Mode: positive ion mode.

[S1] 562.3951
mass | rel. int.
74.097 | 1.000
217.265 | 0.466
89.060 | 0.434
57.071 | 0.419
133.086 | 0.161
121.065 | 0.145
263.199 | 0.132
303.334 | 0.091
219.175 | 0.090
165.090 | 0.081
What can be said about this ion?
Fragments with one fitting formula: 133.086 C6H13O3+, 121.065 C8H9O+, 89.060 C4H9O2+, 74.097 C4H12N+. Possible markers: 133.086 (polyethylene glycol unit), 89.060 (polyethylene glycol unit). RT 9.8 min.

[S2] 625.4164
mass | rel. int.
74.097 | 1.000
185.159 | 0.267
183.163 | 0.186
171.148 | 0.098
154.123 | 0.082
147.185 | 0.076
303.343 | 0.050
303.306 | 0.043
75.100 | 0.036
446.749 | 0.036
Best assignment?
Fragments with one fitting formula: 154.123 C9H16NO+, 74.097 C4H12N+. RT 11.2 min.

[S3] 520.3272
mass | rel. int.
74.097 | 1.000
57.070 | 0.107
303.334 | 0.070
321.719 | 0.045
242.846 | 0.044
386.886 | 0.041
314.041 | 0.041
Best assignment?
Fragments with one fitting formula: 74.097 C4H12N+, 57.070 C4H9+. Formula candidates: C29H46NO7+, score 0.38. RT 9.3 min.

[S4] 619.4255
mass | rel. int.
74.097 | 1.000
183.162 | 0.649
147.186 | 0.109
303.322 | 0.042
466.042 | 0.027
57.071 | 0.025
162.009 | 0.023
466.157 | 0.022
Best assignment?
Fragments with one fitting formula: 74.097 C4H12N+. Formula candidates: C42H55N2O2+, score 0.51. If right, neutral C42H54N2O2, [M+H]+. RT 9.7 min.

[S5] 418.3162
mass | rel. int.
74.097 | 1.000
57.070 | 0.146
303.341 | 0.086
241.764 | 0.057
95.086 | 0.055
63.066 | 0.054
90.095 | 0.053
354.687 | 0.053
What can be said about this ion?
Tentative composition C22H44NO6+. A better scan would help confirm this. Estimated probability 0.83. RT 10.1 min.
Peak formulas, by exact mass: 95.086 C7H11+ | 74.097 C4H12N+ | 57.070 C4H9+

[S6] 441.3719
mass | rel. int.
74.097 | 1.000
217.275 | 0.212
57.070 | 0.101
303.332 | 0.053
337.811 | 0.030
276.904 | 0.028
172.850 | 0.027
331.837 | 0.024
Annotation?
Fragments with one fitting formula: 74.097 C4H12N+, 57.070 C4H9+. RT 11.1 min.

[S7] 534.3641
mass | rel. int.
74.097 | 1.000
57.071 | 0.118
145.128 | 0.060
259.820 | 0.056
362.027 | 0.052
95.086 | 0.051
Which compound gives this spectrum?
Fragments with one fitting formula: 95.086 C7H11+, 74.097 C4H12N+. Formula candidates: C27H52NO9+, score 0.37. RT 9.8 min.

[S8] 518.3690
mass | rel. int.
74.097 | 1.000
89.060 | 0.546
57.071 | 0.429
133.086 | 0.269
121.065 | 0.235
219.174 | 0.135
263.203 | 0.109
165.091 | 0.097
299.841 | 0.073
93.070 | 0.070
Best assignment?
Tentative composition C27H52NO8+. This spectrum alone may not be enough to confirm it. Estimated probability 0.77. RT 9.8 min.
Peak formulas, by exact mass: 219.174 C15H23O+ | 165.091 C10H13O2+ | 121.065 C8H9O+ | 93.070 C7H9+ | 57.071 C4H9+

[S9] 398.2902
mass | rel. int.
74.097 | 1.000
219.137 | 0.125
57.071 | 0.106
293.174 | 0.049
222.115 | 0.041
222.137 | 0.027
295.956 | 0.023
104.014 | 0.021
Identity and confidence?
Tentative composition C22H40NO5+. Estimated probability 0.65. RT 9.9 min.
Peak formulas, by exact mass: 74.097 C4H12N+ | 57.071 C4H9+

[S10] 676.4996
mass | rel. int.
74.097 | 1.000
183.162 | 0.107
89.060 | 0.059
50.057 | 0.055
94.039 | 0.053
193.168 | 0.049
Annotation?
Fragments with one fitting formula: 89.060 C4H9O2+, 74.097 C4H12N+. RT 9.6 min.

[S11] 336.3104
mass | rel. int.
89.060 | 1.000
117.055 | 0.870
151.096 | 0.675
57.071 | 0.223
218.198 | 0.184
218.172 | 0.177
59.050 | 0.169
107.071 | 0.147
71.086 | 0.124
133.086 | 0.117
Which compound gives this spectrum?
[M+NH4]+ of C18H38O4; a weak lead is Triethylene Glycol Monododecyl Ether, CCCCCCCCCCCCOCCOCCOCCO or something close to it. Likely class: Organooxygen compounds. Estimated probability 0.65. RT 10.5 min.
Structure candidates for C18H38O4 [M+NH4]+, most likely first: Triethylene Glycol Monododecyl Ether, CCCCCCCCCCCCOCCOCCOCCO 65% | 2-[2-[2-(9-methylundecoxy)ethoxy]ethoxy]ethanol, CCC(C)CCCCCCCCOCCOCCOCCO 4% | something else 31%
Peak formulas, by exact mass: 151.096 C6H15O4+ (C12H27N lost) | 117.055 C5H9O3+ | 107.071 C4H11O3+ | 71.086 C5H11+ | 59.050 C3H7O+ | 57.071 C4H9+

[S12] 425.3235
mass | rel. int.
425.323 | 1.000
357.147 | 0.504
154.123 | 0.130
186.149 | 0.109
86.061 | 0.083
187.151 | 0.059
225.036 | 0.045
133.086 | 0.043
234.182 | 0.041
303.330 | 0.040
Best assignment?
Fragments with one fitting formula: 154.123 C9H16NO+, 133.086 C6H13O3+. RT 11.5 min.

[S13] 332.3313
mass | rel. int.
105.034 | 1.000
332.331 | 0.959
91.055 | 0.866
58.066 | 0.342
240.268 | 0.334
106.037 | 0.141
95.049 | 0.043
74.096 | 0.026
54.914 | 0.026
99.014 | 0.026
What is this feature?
Composition C23H42N+; not identified further. Likely class: Benzene and substituted derivatives. Estimated probability 1.00. RT 9.9 min.
Peak formulas, by exact mass: 332.331 C23H42N+ (precursor) | 240.268 C16H34N+ (C7H8 lost) | 91.055 C7H7+ | 58.066 C3H8N+

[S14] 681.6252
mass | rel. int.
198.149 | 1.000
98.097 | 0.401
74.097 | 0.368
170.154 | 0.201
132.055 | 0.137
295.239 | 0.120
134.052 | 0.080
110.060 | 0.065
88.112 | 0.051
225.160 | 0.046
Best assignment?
Fragments with one fitting formula: 110.060 C6H8NO+, 98.097 C6H12N+, 88.112 C5H14N+, 74.097 C4H12N+. RT 11.2 min.

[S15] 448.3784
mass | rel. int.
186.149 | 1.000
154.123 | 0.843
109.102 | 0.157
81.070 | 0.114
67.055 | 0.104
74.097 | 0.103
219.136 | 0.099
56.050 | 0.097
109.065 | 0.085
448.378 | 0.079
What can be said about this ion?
Tentative composition C28H50NO3+. Estimated probability 0.87. RT 11.2 min.
Peak formulas, by exact mass: 448.378 C28H50NO3+ (precursor) | 186.149 C10H20NO2+ | 154.123 C9H16NO+ | 109.102 C8H13+ | 109.065 C7H9O+ | 81.070 C6H9+ | 74.097 C4H12N+ | 67.055 C5H7+ | 56.050 C3H6N+

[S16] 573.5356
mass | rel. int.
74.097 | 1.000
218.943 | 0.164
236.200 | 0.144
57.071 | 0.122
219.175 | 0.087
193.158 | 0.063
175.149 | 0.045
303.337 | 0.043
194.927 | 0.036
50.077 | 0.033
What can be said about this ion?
Formula candidates: C37H69N2O2+, score 0.59. If right, neutral C37H68N2O2, [M+H]+. Assuming C37H69N2O2+: assigned ions: 219.175 C15H23O+, 175.149 C13H19+, 74.097 C4H12N+, 57.071 C4H9+. RT 12.0 min.

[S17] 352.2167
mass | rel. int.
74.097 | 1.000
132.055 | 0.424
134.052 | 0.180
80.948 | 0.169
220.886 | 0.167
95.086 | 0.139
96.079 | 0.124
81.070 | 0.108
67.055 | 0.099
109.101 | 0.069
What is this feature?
Fragments with one fitting formula: 109.101 C8H13+, 95.086 C7H11+, 81.070 C6H9+, 74.097 C4H12N+, 67.055 C5H7+. RT 10.8 min.

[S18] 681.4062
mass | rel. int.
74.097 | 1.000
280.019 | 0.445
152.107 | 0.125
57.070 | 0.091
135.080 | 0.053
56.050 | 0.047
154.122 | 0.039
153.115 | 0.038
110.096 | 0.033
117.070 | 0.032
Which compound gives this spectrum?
Fragments with one fitting formula: 152.107 C9H14NO+, 74.097 C4H12N+, 57.070 C4H9+. RT 12.0 min.

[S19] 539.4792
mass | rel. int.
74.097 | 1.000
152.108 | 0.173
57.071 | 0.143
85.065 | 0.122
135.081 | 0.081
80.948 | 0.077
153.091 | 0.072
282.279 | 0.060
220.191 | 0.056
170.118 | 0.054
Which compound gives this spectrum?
Formula candidates: C32H63N2O4+, score 0.73. If right, neutral C32H62N2O4, [M+H]+. Assuming C32H63N2O4+: fragments: 220.191 C11H26NO3+, 170.118 C9H16NO2+, 153.091 C9H13O2+, 152.108 C9H14NO+, 135.081 C9H11O+, 85.065 C5H9O+, 74.097 C4H12N+, 57.071 C4H9+. RT 11.3 min.

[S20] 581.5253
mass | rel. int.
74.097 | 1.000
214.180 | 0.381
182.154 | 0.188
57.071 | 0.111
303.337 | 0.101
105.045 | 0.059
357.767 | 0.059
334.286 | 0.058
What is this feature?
Fragments with one fitting formula: 105.045 C6H5N2+, 74.097 C4H12N+. Formula candidates: C35H69N2O4+, score 0.42. RT 11.5 min.

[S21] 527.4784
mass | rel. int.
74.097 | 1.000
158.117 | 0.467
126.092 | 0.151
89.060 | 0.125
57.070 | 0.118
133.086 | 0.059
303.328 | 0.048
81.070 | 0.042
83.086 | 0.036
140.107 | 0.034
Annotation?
Fragments with one fitting formula: 126.092 C7H12NO+, 74.097 C4H12N+, 57.070 C4H9+. RT 11.3 min.

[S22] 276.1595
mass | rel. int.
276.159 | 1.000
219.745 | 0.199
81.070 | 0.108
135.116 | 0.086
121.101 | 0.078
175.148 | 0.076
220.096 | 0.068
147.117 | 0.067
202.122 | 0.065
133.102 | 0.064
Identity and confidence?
Tentative composition C16H22NO3+. Estimated probability 0.68. RT 9.8 min.
Peak formulas, by exact mass: 276.159 C16H22NO3+ (precursor) | 202.122 C13H16NO+ (C3H6O2 lost) | 175.148 C13H19+ (C3H3NO3 lost) | 147.117 C11H15+ (C5H7NO3 lost) | 135.116 C10H15+ (C6H7NO3 lost) | 133.102 C10H13+ (C6H9NO3 lost) | 121.101 C9H13+ (C7H9NO3 lost) | 81.070 C6H9+ (C10H13NO3 lost)

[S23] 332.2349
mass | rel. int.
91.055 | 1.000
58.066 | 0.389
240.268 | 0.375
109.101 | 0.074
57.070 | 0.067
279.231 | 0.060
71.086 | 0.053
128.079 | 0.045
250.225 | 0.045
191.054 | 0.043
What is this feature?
Fragments with one fitting formula: 91.055 C7H7+, 71.086 C5H11+, 57.070 C4H9+. Possible markers: 91.055 (benzyl or tropylium). RT 10.2 min.

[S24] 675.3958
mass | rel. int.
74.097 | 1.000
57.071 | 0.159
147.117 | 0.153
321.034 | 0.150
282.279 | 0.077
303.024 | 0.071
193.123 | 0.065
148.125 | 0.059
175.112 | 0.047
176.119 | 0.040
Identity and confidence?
Fragments with one fitting formula: 147.117 C11H15+, 74.097 C4H12N+. RT 11.6 min.

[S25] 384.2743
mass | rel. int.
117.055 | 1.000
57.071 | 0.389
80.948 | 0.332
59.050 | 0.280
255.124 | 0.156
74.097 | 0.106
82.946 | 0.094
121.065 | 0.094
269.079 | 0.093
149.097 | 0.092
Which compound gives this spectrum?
C21H38NO5+; most likely C21H34O5 as [M+NH4]+. No structure assigned. A better scan would help confirm this. Estimated probability 0.92. RT 10.5 min.
Peak formulas, by exact mass: 255.124 C13H19O5+ (C8H19N lost) | 149.097 C10H13O+ | 121.065 C8H9O+ | 117.055 C5H9O3+ | 59.050 C3H7O+ | 57.071 C4H9+

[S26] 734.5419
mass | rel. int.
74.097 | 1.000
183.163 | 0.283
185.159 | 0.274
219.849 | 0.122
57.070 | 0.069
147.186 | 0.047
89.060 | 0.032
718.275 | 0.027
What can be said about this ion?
Tentative composition C36H78NO13+. The selected precursor is its M+2 isotope peak. Estimated probability 0.58. RT 10.3 min.

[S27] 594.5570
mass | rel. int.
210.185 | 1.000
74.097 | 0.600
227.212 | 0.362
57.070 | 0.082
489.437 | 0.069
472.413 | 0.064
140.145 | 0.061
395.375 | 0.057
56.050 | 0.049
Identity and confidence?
Fragments with one fitting formula: 74.097 C4H12N+, 57.070 C4H9+. Formula candidates: C36H72N3O3+, score 0.20. RT 11.2 min.

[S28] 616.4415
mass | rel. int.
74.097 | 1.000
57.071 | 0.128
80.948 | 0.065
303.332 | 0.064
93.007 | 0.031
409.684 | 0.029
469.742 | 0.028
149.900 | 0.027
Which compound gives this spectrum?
Tentative composition C33H62NO9+. Another ion of the same compound would help confirm this. Estimated probability 0.57. RT 10.4 min.
Peak formulas, by exact mass: 74.097 C4H12N+ | 57.071 C4H9+

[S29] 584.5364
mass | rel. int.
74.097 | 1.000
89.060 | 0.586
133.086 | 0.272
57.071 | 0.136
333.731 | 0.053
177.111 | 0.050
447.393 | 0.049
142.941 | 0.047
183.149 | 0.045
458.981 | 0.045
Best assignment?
Fragments with one fitting formula: 133.086 C6H13O3+, 89.060 C4H9O2+, 74.097 C4H12N+. Possible markers: 133.086 (polyethylene glycol unit), 89.060 (polyethylene glycol unit). RT 11.1 min.

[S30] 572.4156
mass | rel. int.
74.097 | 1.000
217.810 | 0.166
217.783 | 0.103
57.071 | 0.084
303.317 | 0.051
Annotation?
Tentative composition C31H58NO8+. Another ion of the same compound would help confirm this. Estimated probability 0.55. RT 10.4 min.
Peak formulas, by exact mass: 74.097 C4H12N+ | 57.071 C4H9+

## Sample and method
Source given for the study: environmental samples
Mass spectrometer: Q Exactive
This injection: method: LC-MS/MS positive mode, Q Exactive; material: seawater dissolved organic matter (PPL extract); setting: shipboard incubation experiment
Title: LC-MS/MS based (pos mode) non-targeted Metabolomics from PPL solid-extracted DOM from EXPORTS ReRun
Keywords: dom, EXPORTS, Marine Metabolomics
